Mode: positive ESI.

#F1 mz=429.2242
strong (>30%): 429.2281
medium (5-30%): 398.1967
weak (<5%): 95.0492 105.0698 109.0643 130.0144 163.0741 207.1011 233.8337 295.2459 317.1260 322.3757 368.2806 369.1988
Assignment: By mass alone: 109.0643 C7H9O+, 105.0698 C8H9+, 95.0492 C6H7O+. No formula scored well. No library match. tR 4.4 min.

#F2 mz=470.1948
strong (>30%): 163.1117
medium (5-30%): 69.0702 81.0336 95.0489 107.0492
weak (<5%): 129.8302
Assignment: Candidate ion formulas, none certain: C29H28NO5+ 0.66. The first would be C29H27NO5 as [M+H]+. Under C29H28NO5+: assigned ions: 163.1117 C11H15O+, 107.0492 C7H7O+, 95.0489 C6H7O+, 81.0336 C5H5O+, 69.0702 C5H9+. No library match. tR 4.1 min.

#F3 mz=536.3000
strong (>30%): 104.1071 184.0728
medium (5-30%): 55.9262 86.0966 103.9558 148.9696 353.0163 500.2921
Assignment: By mass alone: 104.1071 C5H14NO+, 86.0966 C5H12N+. No formula scored well. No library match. tR 4.2 min.

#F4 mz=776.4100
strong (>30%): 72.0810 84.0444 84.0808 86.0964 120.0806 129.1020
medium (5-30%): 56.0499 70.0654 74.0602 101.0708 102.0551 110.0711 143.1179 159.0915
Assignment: By mass alone: 159.0915 C10H11N2+, 143.1179 C7H15N2O+, 129.1020 C6H13N2O+, 120.0806 C8H10N+, 110.0711 C5H8N3+, 102.0551 C4H8NO2+, 101.0708 C4H9N2O+, 86.0964 C5H12N+, 84.0808 C5H10N+, 84.0444 C4H6NO+, 74.0602 C3H8NO+, 72.0810 C4H10N+, 70.0654 C4H8N+, 56.0499 C3H6N+. No formula scored well. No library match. tR 4.3 min.

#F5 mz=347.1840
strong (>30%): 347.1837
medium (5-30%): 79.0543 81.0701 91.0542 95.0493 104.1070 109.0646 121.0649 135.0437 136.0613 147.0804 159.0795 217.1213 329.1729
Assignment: Best ion formula, uncertain: C20H27O5+. (p = 0.83). tR 4.2 min.
Peaks: m/z 79.0543 C6H7+; m/z 81.0701 C6H9+; m/z 91.0542 C7H7+; m/z 95.0493 C6H7O+; m/z 109.0646 C7H9O+; m/z 121.0649 C8H9O+; m/z 135.0437 C8H7O2+; m/z 147.0804 C10H11O+; m/z 159.0795 C11H11O+ loss of C9H16O4; m/z 217.1213 C14H17O2+ loss of C6H10O3; m/z 347.1837 C20H27O5+ precursor

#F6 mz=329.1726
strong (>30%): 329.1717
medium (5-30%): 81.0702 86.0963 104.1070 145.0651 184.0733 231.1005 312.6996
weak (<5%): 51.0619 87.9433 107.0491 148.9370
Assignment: By mass alone: 107.0491 C7H7O+, 104.1070 C5H14NO+, 86.0963 C5H12N+, 81.0702 C6H9+. No formula scored well. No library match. tR 4.2 min.

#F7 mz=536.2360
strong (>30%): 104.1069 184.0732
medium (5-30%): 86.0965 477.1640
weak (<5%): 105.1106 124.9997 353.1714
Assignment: Precursor loses C3H9N to 477.1640. By mass alone: 104.1069 C5H14NO+, 86.0965 C5H12N+. Candidate ion formulas, none certain: C27H35N3NaO7+ 0.34. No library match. tR 4.4 min.

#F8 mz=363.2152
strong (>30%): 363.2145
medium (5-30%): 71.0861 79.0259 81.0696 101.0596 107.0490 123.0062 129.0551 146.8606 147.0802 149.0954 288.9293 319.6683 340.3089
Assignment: Ion formula C21H31O5+; adduct and structure open. This scan alone may not settle the call. (p = 0.94). tR 4.3 min.
Peaks: m/z 71.0861 C5H11+; m/z 81.0696 C6H9+; m/z 101.0596 C5H9O2+; m/z 107.0490 C7H7O+; m/z 129.0551 C6H9O3+; m/z 147.0802 C10H11O+; m/z 149.0954 C10H13O+; m/z 363.2145 C21H31O5+ precursor

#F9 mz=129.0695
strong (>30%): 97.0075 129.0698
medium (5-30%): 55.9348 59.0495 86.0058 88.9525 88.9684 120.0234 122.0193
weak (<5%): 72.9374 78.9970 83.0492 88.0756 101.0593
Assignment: No formula scored well. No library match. tR 4.5 min.

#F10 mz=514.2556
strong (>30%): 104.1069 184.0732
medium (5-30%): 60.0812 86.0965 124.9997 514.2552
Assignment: Candidate ion formulas, none certain: C25H41NO8P+ 0.86; C30H37NNaO5+ 0.09. The first would be C25H40NO8P as [M+H]+. Under C25H41NO8P+: peaks explained: 184.0732 C5H15NO4P+, 124.9997 C2H6O4P+, 104.1069 C5H14NO+, 86.0965 C5H12N+, 60.0812 C3H10N+. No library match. tR 4.3 min.

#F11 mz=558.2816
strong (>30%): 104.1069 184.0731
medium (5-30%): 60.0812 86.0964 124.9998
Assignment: Candidate ion formulas, none certain: C27H45NO9P+ 0.73; C32H41NNaO6+ 0.12. The first would be C27H44NO9P as [M+H]+. Under C27H45NO9P+: fragment formulas: 184.0731 C5H15NO4P+, 124.9998 C2H6O4P+, 104.1069 C5H14NO+, 86.0964 C5H12N+, 60.0812 C3H10N+. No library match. tR 4.3 min.

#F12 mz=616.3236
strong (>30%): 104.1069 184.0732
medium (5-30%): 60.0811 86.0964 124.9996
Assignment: Tentatively the lipid LPC 22:6;O3 (C30H50NO10P, [M+H]+). (p = 0.67). tR 4.3 min.
Peaks: m/z 60.0811 C3H10N+; m/z 86.0964 C5H12N+; m/z 104.1069 C5H14NO+; m/z 124.9996 C2H6O4P+; m/z 184.0732 C5H15NO4P+

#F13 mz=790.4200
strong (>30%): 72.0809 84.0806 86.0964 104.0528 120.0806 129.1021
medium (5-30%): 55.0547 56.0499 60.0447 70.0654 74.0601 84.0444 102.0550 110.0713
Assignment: By mass alone: 129.1021 C6H13N2O+, 120.0806 C8H10N+, 110.0713 C5H8N3+, 102.0550 C4H8NO2+, 86.0964 C5H12N+, 84.0806 C5H10N+, 84.0444 C4H6NO+, 74.0601 C3H8NO+, 72.0809 C4H10N+, 70.0654 C4H8N+, 60.0447 C2H6NO+, 56.0499 C3H6N+, 55.0547 C4H7+. No formula scored well. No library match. tR 4.4 min.

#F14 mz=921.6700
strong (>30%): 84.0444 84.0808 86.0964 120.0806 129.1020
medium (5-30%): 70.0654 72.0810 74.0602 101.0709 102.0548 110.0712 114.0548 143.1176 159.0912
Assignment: By mass alone: 159.0912 C10H11N2+, 143.1176 C7H15N2O+, 129.1020 C6H13N2O+, 120.0806 C8H10N+, 114.0548 C5H8NO2+, 110.0712 C5H8N3+, 102.0548 C4H8NO2+, 101.0709 C4H9N2O+, 86.0964 C5H12N+, 84.0808 C5H10N+, 84.0444 C4H6NO+, 74.0602 C3H8NO+, 72.0810 C4H10N+, 70.0654 C4H8N+. No formula scored well. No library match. tR 4.3 min.

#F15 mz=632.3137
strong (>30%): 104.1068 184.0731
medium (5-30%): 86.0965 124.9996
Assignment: Tentatively the lipid LPC 24:7 (C32H52NO7P, [M+K]+). (p = 0.72). tR 4.4 min.
Peaks: m/z 86.0965 C5H12N+; m/z 104.1068 C5H14NO+

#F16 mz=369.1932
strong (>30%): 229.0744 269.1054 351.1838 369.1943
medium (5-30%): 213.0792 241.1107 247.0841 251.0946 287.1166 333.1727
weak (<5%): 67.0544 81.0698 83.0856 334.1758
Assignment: Precursor loses H2O to 351.1838, 2 H2O to 333.1727. By mass alone: 83.0856 C6H11+, 81.0698 C6H9+, 67.0544 C5H7+. Candidate ion formulas, none certain: C16H33O7S+ 0.40; C19H30ClN2O3+ 0.08. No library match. tR 4.4 min.

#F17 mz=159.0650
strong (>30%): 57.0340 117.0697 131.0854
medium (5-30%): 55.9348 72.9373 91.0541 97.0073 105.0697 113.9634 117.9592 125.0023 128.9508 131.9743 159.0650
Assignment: Best ion formula, uncertain: C7H11O4+. This scan alone may not settle the call. tR 4.2 min.

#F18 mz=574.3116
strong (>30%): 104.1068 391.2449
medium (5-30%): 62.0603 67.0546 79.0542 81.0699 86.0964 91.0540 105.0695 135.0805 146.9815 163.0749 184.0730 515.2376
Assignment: Tentatively the lipid LPC 18:2;O2 (C26H50NO9P, [M+Na]+). (p = 0.76). tR 4.5 min.
Peaks: m/z 62.0603 C2H8NO+; m/z 67.0546 C5H7+; m/z 79.0542 C6H7+; m/z 81.0699 C6H9+; m/z 86.0964 C5H12N+; m/z 91.0540 C7H7+; m/z 104.1068 C5H14NO+; m/z 105.0695 C8H9+; m/z 135.0805 C9H11O+; m/z 146.9815 C2H5NaO4P+; m/z 163.0749 C10H11O2+; m/z 391.2449 C21H36NaO5+ loss of C5H14NO4P; m/z 515.2376 C23H41NaO9P+ loss of C3H9N

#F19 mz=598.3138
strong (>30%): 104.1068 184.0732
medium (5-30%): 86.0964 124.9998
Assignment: Best ion formula, uncertain: C30H49NO9P+. Another ion of the same compound would help confirm this. (p = 0.59). tR 4.5 min.
Peaks: m/z 86.0964 C5H12N+; m/z 104.1068 C5H14NO+; m/z 124.9998 C2H6O4P+; m/z 184.0732 C5H15NO4P+

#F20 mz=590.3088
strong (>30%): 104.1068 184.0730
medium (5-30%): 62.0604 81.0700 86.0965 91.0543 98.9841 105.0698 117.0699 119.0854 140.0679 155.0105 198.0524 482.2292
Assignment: Best ion formula, uncertain: C28H49NO10P+. This scan alone may not settle the call. (p = 0.69). tR 4.3 min.
Structure candidates for C28H50NO11P [M+H-H2O]+, most likely first: 2-(prostaglandin G2)-glycero-3-phosphocholine, CCCCCC(C=CC1C2CC(OO2)C1CC=CCCCC(=O)OC(CO)COP(=O)([O-])OCC[N+](C)(C)C)OO (0.22); none of these (0.78)
Peaks: m/z 62.0604 C2H8NO+; m/z 81.0700 C6H9+; m/z 86.0965 C5H12N+; m/z 91.0543 C7H7+; m/z 98.9841 H4O4P+; m/z 104.1068 C5H14NO+; m/z 105.0698 C8H9+; m/z 117.0699 C9H9+; m/z 119.0854 C9H11+; m/z 155.0105 C3H8O5P+; m/z 184.0730 C5H15NO4P+; m/z 198.0524 C5H13NO5P+

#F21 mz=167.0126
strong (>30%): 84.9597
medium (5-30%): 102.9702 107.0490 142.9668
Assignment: Probably not a sample metabolite as such: calcium adduct ion, CaC5H7N2O2+. (p = 0.86). tR 4.2 min.

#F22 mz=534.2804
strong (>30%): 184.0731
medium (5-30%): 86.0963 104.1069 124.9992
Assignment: Best ion formula, uncertain: C25H45NO9P+. Another ion of the same compound would help confirm this. (p = 0.56). tR 4.4 min.
Peaks: m/z 86.0963 C5H12N+; m/z 104.1069 C5H14NO+; m/z 124.9992 C2H6O4P+; m/z 184.0731 C5H15NO4P+

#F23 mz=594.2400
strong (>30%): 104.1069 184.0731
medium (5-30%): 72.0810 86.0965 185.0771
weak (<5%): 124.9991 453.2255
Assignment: By mass alone: 104.1069 C5H14NO+, 86.0965 C5H12N+, 72.0810 C4H10N+. No formula scored well. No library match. tR 4.3 min.

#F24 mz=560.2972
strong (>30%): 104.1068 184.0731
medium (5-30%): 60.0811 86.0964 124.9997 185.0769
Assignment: Candidate ion formulas, none certain: C27H47NO9P+ 0.86. The first would be C27H46NO9P as [M+H]+. Under C27H47NO9P+: peaks explained: 184.0731 C5H15NO4P+, 124.9997 C2H6O4P+, 104.1068 C5H14NO+, 86.0964 C5H12N+, 60.0811 C3H10N+. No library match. tR 4.1 min.

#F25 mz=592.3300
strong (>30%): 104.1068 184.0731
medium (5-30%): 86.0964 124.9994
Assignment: By mass alone: 104.1068 C5H14NO+, 86.0964 C5H12N+. No formula scored well. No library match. tR 4.2 min.

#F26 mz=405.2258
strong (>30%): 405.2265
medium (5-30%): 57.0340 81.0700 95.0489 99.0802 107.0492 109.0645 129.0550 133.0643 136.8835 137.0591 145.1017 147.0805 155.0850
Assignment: Best ion formula, uncertain: C23H33O6+. This scan alone may not settle the call. (p = 0.68). tR 4.2 min.
Structure candidates for C23H32O6 [M+H]+, most likely first: O=C1CCC(C2CCC(C3CCC(C(O)CCCOCc4ccccc4)O3)O2)O1 (0.10); none of these (0.90)
Peaks: m/z 57.0340 C3H5O+; m/z 81.0700 C6H9+; m/z 95.0489 C6H7O+; m/z 99.0802 C6H11O+; m/z 107.0492 C7H7O+; m/z 109.0645 C7H9O+; m/z 129.0550 C6H9O3+; m/z 133.0643 C9H9O+; m/z 137.0591 C8H9O2+; m/z 145.1017 C11H13+; m/z 147.0805 C10H11O+; m/z 155.0850 C12H11+; m/z 405.2265 C23H33O6+ precursor

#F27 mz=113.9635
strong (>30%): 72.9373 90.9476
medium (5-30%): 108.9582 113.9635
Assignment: Probably not a sample metabolite as such: iron adduct ion, FeC2H4NO+. (p = 0.97). tR 4.2 min.

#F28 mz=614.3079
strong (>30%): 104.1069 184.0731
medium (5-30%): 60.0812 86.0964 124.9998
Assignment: Best ion formula, uncertain: C30H49NO10P+. (p = 0.90). tR 4.3 min.
Peaks: m/z 60.0812 C3H10N+; m/z 86.0964 C5H12N+; m/z 104.1069 C5H14NO+; m/z 124.9998 C2H6O4P+; m/z 184.0731 C5H15NO4P+

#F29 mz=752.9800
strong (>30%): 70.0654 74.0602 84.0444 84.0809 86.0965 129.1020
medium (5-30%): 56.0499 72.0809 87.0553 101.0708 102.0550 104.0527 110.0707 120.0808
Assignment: By mass alone: 129.1020 C6H13N2O+, 120.0808 C8H10N+, 110.0707 C5H8N3+, 102.0550 C4H8NO2+, 101.0708 C4H9N2O+, 87.0553 C3H7N2O+, 86.0965 C5H12N+, 84.0809 C5H10N+, 84.0444 C4H6NO+, 74.0602 C3H8NO+, 72.0809 C4H10N+, 70.0654 C4H8N+, 56.0499 C3H6N+. No formula scored well. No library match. tR 4.2 min.

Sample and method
Species: Mus musculus
Acquired on: Q Exactive
Preparation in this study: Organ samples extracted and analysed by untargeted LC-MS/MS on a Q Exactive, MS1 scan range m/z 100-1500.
Material: heart
Sex: female
Project: ABX 3D Mouse Plates 22-28
